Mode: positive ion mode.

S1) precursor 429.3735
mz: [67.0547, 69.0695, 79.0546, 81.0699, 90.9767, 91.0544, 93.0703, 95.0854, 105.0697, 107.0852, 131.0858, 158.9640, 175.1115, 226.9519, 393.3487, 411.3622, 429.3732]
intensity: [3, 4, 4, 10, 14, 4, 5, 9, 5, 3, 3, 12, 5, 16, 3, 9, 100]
assignment: ["C5H7+", "C5H9+", "C6H7+", "C6H9+", null, "C7H7+", "C7H9+", "C7H11+", "C8H9+", "C8H11+", "C10H11+", null, "C12H15O+", null, null, "C29H47O+", "C29H49O2+ (precursor)"]
Result: Best ion formula, uncertain: C29H49O2+. Class: Steroids and steroid derivatives. RT 22.0 min.
Structure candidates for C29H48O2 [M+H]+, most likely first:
  CCC(CCC(C)C1CCC2C3C(=O)C=C4CC(O)CCC4(C)C3CCC12C)C(C)C: 0.24
  1alpha-Hydroxyvitamin D5, C=C1C(=CC=C2CCCC3(C)C2CCC3C(C)CCC(CC)C(C)C)CC(O)CC1O: 0.07
  1alpha-hydroxy-26,27-dimethylvitamin D3, C=C1C(=CC=C2CCCC3(C)C2CCC3C(C)CCCC(CC)CC)CC(O)CC1O: 0.07
  6alpha-hydroxystigmast-4-en-3-one, CCC(CCC(C)C1CCC2C3CC(O)C4=CC(=O)CCC4(C)C3CCC12C)C(C)C: 0.07
  CCC(CCC(C)C1CCC2C3C(C=O)=C4CC(O)CCC4(C)C3CCC12C)C(C)C: 0.05
  none of these: 0.50

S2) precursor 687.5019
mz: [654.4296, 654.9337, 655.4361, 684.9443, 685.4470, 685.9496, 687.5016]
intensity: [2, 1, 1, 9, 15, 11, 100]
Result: Reads as inorganic or metal-containing ion. RT 22.2 min.

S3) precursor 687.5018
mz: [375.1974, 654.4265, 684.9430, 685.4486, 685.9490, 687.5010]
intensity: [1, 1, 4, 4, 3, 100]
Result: Reads as inorganic or metal-containing ion. RT 22.3 min.

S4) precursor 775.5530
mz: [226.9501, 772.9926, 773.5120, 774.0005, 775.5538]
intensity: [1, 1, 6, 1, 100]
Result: Best ion formula, uncertain: C40H80NaO12+. This ion alone may not settle the call. RT 22.3 min.

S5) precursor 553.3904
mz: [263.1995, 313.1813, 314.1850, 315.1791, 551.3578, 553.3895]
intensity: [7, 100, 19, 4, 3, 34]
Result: Likely formula C30H58O5S ([M+Na]+, ion C30H58NaO5S+). RT 22.5 min.
Structure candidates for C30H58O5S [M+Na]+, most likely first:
  Didodecyl 3,3'-sulphinylbispropionate, CCCCCCCCCCCCOC(=O)CC[S+]([O-])CCC(=O)OCCCCCCCCCCCC: 0.37
  none of these: 0.63

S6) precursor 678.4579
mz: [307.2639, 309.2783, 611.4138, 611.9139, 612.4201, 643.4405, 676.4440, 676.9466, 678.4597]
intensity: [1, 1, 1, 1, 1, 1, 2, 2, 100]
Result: Best ion formula, uncertain: C39H60N5O5+. This scan alone may not settle the call. RT 23.3 min.

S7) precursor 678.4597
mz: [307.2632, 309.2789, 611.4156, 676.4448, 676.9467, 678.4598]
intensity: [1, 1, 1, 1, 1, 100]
assignment: ["C20H35O2+", "C20H37O2+", "C35H55N4O5+", null, null, "C39H60N5O5+ (precursor)"]
Result: Best ion formula, uncertain: C39H60N5O5+. This scan alone may not settle the call. RT 23.3 min.

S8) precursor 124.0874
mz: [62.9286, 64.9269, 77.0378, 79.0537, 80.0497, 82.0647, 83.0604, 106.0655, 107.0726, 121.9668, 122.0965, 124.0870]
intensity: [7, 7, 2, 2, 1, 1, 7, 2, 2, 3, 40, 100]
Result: Best ion formula, uncertain: C6H10N3+. RT 23.7 min.

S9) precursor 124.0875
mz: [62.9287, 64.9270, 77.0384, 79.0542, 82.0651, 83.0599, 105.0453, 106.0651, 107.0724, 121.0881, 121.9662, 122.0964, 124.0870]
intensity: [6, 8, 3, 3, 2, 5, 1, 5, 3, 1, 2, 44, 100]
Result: Best ion formula, uncertain: C6H10N3+. RT 23.9 min.

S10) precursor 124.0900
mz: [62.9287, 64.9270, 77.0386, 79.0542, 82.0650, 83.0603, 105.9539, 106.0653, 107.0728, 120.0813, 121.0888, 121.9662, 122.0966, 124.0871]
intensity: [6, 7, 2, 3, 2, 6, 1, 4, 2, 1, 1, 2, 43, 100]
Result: Small ions: 79.0542 C6H7+. No confident formula. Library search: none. RT 24.0 min.

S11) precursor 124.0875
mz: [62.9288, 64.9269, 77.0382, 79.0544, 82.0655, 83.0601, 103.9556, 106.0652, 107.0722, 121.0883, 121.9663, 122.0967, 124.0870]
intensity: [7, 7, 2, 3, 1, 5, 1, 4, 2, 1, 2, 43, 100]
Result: Best ion formula, uncertain: C6H10N3+. RT 24.1 min.

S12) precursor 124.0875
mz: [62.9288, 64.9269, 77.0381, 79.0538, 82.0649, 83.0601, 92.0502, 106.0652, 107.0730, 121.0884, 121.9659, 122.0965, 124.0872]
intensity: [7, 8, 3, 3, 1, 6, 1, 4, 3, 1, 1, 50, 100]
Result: Best ion formula, uncertain: C6H10N3+. RT 24.1 min.

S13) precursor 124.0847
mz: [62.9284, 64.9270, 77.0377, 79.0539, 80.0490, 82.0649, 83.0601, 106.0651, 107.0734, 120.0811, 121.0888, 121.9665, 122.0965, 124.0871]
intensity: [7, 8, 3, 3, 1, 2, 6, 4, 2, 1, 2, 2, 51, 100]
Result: Small ions: 83.0601 C4H7N2+, 79.0539 C6H7+. No confident formula. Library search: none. RT 24.2 min.

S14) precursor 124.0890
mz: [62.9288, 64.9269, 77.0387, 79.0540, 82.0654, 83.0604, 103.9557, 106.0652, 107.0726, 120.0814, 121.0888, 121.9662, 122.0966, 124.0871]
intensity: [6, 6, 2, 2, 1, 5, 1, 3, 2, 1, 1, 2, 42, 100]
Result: Small ions: 79.0540 C6H7+, 77.0387 C6H5+. No confident formula. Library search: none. RT 24.2 min.

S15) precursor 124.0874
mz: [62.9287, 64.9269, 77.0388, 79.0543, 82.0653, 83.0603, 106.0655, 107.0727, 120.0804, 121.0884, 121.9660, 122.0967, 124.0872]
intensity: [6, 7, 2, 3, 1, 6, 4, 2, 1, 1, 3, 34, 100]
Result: Best ion formula, uncertain: C6H10N3+. RT 24.5 min.

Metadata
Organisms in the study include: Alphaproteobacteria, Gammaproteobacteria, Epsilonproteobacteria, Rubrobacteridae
Acquired on: maXis
Extract: acetone extract of biomass
Method: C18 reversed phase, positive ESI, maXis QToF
Material: bacterial cells
Data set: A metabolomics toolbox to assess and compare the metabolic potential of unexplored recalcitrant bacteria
